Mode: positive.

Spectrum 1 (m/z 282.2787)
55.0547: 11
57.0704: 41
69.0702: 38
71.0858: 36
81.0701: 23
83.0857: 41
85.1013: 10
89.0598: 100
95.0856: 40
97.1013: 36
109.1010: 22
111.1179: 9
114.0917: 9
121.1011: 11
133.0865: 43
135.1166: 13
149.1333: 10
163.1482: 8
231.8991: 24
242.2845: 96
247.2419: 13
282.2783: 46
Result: Best ion formula, uncertain: C18H36NO+. RT 380 s.
Peak assignments: m/z 55.0547 C4H7+; m/z 57.0704 C4H9+; m/z 69.0702 C5H9+; m/z 71.0858 C5H11+; m/z 81.0701 C6H9+; m/z 83.0857 C6H11+; m/z 85.1013 C6H13+; m/z 95.0856 C7H11+; m/z 97.1013 C7H13+; m/z 109.1010 C8H13+; m/z 114.0917 C6H12NO+; m/z 121.1011 C9H13+; m/z 135.1166 C10H15+; m/z 149.1333 C11H17+; m/z 247.2419 C18H31+ loss of H2O + NH3; m/z 282.2783 C18H36NO+ precursor

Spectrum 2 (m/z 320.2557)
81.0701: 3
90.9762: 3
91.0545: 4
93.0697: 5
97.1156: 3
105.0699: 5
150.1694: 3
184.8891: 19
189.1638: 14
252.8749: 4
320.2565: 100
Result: Small ions: 105.0699 C8H9+, 93.0697 C7H9+, 91.0545 C7H7+, 81.0701 C6H9+. Commonly read as 91.0545 (benzyl or tropylium), though other structures fit. RT 357 s.

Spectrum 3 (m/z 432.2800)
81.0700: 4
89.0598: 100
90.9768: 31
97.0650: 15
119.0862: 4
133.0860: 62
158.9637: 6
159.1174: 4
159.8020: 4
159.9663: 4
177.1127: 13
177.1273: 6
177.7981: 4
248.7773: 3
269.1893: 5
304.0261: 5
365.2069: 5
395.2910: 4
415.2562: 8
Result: [M+NH4]+ of C18H38O10, probably Nonaethylene glycol, OCCOCCOCCOCCOCCOCCOCCOCCOCCO. Class: Organooxygen compounds. RT 370 s.
Structure candidates for C18H38O10 [M+NH4]+, most likely first: Nonaethylene glycol, OCCOCCOCCOCCOCCOCCOCCOCCOCCO 83%; none of these 17%
Peak assignments: m/z 81.0700 C6H9+; m/z 89.0598 C4H9O2+ (piece *CCOCCO); m/z 97.0650 C6H9O+; m/z 133.0860 C6H13O3+ (piece *CCOCCOCCO); m/z 177.1127 C8H17O4+ (piece *CCOCCOCCOCCO); m/z 177.1273 C12H17O+

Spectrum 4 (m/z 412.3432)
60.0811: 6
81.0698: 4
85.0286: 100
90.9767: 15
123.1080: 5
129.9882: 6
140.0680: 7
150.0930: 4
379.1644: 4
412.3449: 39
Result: Tentatively the lipid CAR 17:1 (C24H46NO4, [M]+). RT 382 s.
Peak assignments: m/z 60.0811 C3H10N+; m/z 85.0286 C4H5O2+; m/z 412.3449 C24H46NO4+ precursor

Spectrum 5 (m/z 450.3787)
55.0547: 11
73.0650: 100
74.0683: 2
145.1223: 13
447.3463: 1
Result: Tentatively 1,6,11,16,21,26-hexaoxacyclotriacontane, C1CCOCCCCOCCCCOCCCCOCCCCOCCCCOC1 or a related isomer (C24H48O6, [M+NH4]+). RT 393 s.
Structure candidates for C24H48O6 [M+NH4]+, most likely first: 1,6,11,16,21,26-hexaoxacyclotriacontane, C1CCOCCCCOCCCCOCCCCOCCCCOCCCCOC1 40%; none of these 60%
Peak assignments: m/z 55.0547 C4H7+; m/z 73.0650 C4H9O+; m/z 145.1223 C8H17O2+

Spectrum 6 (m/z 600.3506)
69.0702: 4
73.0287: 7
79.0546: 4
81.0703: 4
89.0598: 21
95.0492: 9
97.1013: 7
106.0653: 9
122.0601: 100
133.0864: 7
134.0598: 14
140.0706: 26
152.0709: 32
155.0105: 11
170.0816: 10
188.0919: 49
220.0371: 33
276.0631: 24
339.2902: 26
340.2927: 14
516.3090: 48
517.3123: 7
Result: Small ions: 170.0816 C8H12NO3+, 152.0709 C8H10NO2+, 140.0706 C7H10NO2+, 133.0864 C6H13O3+, 122.0601 C7H8NO+, 106.0653 C7H8N+, 97.1013 C7H13+, 95.0492 C6H7O+, 89.0598 C4H9O2+, 73.0287 C3H5O2+. Commonly read as 89.0598 (polyethylene glycol unit), though other structures fit. Tentative formulas, best first: C27H55NO11P+ (96% of fragment height); C32H51NNaO8+ (96% of fragment height). RT 368 s.

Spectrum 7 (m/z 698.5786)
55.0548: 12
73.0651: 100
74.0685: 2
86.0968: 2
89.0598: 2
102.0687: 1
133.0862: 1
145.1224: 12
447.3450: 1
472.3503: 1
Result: Small ions: 145.1224 C8H17O2+, 73.0651 C4H9O+, 55.0548 C4H7+. RT 365 s.

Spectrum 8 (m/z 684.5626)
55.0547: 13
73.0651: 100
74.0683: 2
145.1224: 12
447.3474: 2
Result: Small ions: 145.1224 C8H17O2+, 73.0651 C4H9O+, 55.0547 C4H7+. RT 364 s.

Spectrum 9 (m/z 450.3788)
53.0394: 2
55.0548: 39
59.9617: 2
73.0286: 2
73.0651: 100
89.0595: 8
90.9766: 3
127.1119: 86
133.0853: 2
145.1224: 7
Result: Tentatively 1,6,11,16,21,26-hexaoxacyclotriacontane, C1CCOCCCCOCCCCOCCCCOCCCCOCCCCOC1 or a related isomer (C24H48O6, [M+NH4]+). RT 358 s.
Structure candidates for C24H48O6 [M+NH4]+, most likely first: 1,6,11,16,21,26-hexaoxacyclotriacontane, C1CCOCCCCOCCCCOCCCCOCCCCOCCCCOC1 28%; none of these 72%
Peak assignments: m/z 55.0548 C4H7+; m/z 73.0651 C4H9O+; m/z 127.1119 C8H15O+; m/z 145.1224 C8H17O2+

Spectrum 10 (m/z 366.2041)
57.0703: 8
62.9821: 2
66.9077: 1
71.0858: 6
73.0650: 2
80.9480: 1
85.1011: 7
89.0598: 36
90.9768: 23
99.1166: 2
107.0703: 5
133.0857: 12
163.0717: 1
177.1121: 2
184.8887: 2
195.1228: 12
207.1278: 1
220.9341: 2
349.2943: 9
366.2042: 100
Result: [M+Na]+ of C21H29NO3; best candidate, uncertain: Piperolein B, O=C(CCCCCCC=Cc1ccc2c(c1)OCO2)N1CCCCC1. Class: Benzodioxoles. This ion alone may not settle the call. RT 396 s.
Peak assignments: m/z 57.0703 C4H9+; m/z 71.0858 C5H11+; m/z 73.0650 C4H9O+; m/z 85.1011 C6H13+; m/z 99.1166 C7H15+; m/z 107.0703 C4H11O3+; m/z 366.2042 C21H29NNaO3+ precursor

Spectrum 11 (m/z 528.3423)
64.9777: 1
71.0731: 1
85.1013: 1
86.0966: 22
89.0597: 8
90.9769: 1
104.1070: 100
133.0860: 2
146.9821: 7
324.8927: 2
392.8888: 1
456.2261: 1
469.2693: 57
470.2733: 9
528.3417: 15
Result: Probably LPC O-18:2, C26H52NO6P, as [M+Na]+. RT 371 s.
Peak assignments: m/z 86.0966 C5H12N+; m/z 104.1070 C5H14NO+; m/z 146.9821 C2H5NaO4P+; m/z 469.2693 C23H43NaO6P+ loss of C3H9N; m/z 528.3417 C26H52NNaO6P+ precursor

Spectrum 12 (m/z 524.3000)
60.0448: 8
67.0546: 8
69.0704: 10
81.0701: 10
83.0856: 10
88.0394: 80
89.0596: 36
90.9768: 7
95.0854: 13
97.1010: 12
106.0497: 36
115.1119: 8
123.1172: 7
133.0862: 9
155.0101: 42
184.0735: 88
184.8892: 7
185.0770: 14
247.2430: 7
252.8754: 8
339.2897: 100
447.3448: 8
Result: Probably LPS 18:1, C24H46NO9P, as [M+H]+. RT 378 s.
Peak assignments: m/z 60.0448 C2H6NO+; m/z 67.0546 C5H7+; m/z 69.0704 C5H9+; m/z 81.0701 C6H9+; m/z 83.0856 C6H11+; m/z 88.0394 C3H6NO2+; m/z 89.0596 C4H9O2+; m/z 95.0854 C7H11+; m/z 97.1010 C7H13+; m/z 106.0497 C3H8NO3+; m/z 115.1119 C7H15O+; m/z 123.1172 C9H15+; m/z 133.0862 C6H13O3+; m/z 155.0101 C3H8O5P+; m/z 184.0735 C5H15NO4P+; m/z 247.2430 C18H31+; m/z 339.2897 C21H39O3+

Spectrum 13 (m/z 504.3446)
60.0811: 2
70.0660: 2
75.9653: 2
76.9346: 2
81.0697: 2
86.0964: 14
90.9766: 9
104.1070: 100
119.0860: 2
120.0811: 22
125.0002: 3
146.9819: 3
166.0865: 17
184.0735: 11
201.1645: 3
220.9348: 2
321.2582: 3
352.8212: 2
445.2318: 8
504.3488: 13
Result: Likely formula C26H50NO6P ([M+H]+, ion C26H51NO6P+). Class: Glycerophospholipids. RT 352 s.
Peak assignments: m/z 86.0964 C5H12N+; m/z 104.1070 C5H14NO+; m/z 120.0811 C8H10N+; m/z 166.0865 C9H12NO2+; m/z 184.0735 C5H15NO4P+; m/z 504.3488 C26H51NO6P+ precursor

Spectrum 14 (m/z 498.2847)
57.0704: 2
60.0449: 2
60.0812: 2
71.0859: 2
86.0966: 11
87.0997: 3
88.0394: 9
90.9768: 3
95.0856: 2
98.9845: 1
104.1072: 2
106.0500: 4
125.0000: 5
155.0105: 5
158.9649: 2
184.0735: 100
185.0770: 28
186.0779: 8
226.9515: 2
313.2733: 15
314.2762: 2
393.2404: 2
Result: Tentatively the lipid LPS 16:0 (C22H44NO9P, [M+H]+). RT 367 s.
Peak assignments: m/z 86.0966 C5H12N+; m/z 88.0394 C3H6NO2+; m/z 106.0500 C3H8NO3+; m/z 125.0000 C2H6O4P+; m/z 155.0105 C3H8O5P+; m/z 184.0735 C5H15NO4P+; m/z 313.2733 C19H37O3+

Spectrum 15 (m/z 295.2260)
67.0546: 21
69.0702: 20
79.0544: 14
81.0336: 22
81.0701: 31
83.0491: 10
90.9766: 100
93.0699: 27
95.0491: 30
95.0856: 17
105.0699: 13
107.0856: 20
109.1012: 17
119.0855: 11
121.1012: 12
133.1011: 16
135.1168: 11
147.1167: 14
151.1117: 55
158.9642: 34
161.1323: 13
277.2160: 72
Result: Composition C18H31O3+; not identified further. RT 389 s.
Peak assignments: m/z 67.0546 C5H7+; m/z 69.0702 C5H9+; m/z 79.0544 C6H7+; m/z 81.0336 C5H5O+; m/z 81.0701 C6H9+; m/z 83.0491 C5H7O+; m/z 93.0699 C7H9+; m/z 95.0491 C6H7O+; m/z 95.0856 C7H11+; m/z 105.0699 C8H9+; m/z 107.0856 C8H11+; m/z 109.1012 C8H13+; m/z 119.0855 C9H11+; m/z 121.1012 C9H13+; m/z 133.1011 C10H13+; m/z 135.1168 C10H15+; m/z 147.1167 C11H15+; m/z 151.1117 C10H15O+; m/z 161.1323 C12H17+; m/z 277.2160 C18H29O2+ loss of H2O

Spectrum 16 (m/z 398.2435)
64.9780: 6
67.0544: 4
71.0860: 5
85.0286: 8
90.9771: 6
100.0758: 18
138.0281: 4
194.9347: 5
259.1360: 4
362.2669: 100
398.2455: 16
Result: Precursor loses HCl to 362.2669. Small ions: 100.0758 C5H10NO+, 85.0286 C4H5O2+. RT 355 s.

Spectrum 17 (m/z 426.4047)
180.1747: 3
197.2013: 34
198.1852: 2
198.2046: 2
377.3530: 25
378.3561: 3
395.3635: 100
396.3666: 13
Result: Precursor loses CH5N to 395.3635. Tentative formulas, best first: C25H52N3O2+ (78% of fragment height). The first would be C25H51N3O2 as [M+H]+. Assuming C25H52N3O2+: fragments: 395.3635 C24H47N2O2+, 377.3530 C24H45N2O+, 197.2013 C12H25N2+. RT 360 s.

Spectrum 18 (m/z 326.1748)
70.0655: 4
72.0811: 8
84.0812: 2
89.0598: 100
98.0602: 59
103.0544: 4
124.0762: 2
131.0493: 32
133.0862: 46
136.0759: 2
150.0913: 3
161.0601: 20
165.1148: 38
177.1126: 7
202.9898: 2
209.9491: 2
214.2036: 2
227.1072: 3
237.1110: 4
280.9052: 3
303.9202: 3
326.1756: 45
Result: Best ion formula, uncertain: C20H24NO3+. RT 354 s.
Structure candidates for C20H23NO3 [M+H]+, most likely first: O=C(C=CC=CCCC=Cc1ccc2c(c1)OCO2)N1CCCC1 10%; none of these 90%
Peak assignments: m/z 70.0655 C4H8N+; m/z 72.0811 C4H10N+; m/z 98.0602 C5H8NO+; m/z 131.0493 C9H7O+; m/z 161.0601 C10H9O2+; m/z 165.1148 C10H15NO+•; m/z 326.1756 C20H24NO3+ precursor

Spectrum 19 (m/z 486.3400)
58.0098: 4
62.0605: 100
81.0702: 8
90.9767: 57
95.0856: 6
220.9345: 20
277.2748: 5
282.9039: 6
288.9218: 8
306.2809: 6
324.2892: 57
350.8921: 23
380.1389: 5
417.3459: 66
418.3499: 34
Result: Small ions: 95.0856 C7H11+, 81.0702 C6H9+, 62.0605 C2H8NO+. RT 360 s.

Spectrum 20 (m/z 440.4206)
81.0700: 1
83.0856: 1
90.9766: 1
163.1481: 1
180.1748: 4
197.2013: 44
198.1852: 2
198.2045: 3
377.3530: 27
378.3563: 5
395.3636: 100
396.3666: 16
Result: Precursor loses C2H7N to 395.3636. Tentative formulas, best first: C26H54N3O2+ (76% of fragment height). The first would be C26H53N3O2 as [M+H]+. Assuming C26H54N3O2+: assigned ions: 395.3636 C24H47N2O2+, 377.3530 C24H45N2O+, 197.2013 C12H25N2+. RT 360 s.

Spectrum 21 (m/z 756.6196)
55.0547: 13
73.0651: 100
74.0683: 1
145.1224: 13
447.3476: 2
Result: Small ions: 145.1224 C8H17O2+, 73.0651 C4H9O+, 55.0547 C4H7+. RT 390 s.

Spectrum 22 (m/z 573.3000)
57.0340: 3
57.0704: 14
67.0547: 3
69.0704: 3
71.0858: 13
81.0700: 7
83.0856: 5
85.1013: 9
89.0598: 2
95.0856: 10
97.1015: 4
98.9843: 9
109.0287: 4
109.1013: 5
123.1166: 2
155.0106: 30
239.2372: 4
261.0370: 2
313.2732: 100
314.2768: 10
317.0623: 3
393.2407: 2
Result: Probably LPI 16:0, C25H49O12P, as [M+H]+. RT 362 s.
Peak assignments: m/z 57.0704 C4H9+; m/z 71.0858 C5H11+; m/z 81.0700 C6H9+; m/z 83.0856 C6H11+; m/z 85.1013 C6H13+; m/z 95.0856 C7H11+; m/z 98.9843 H4O4P+; m/z 109.1013 C8H13+; m/z 155.0106 C3H8O5P+; m/z 313.2732 C19H37O3+

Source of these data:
Sample origin: Homo sapiens
Instrument: Q Exactive
Study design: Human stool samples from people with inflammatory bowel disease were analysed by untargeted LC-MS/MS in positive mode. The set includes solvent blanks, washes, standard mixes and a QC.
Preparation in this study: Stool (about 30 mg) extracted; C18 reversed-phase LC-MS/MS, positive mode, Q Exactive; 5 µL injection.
Clinical group: inflammatory bowel disease
Material: feces
Method: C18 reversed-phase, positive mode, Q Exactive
Dataset: SEED - Hyperbaric
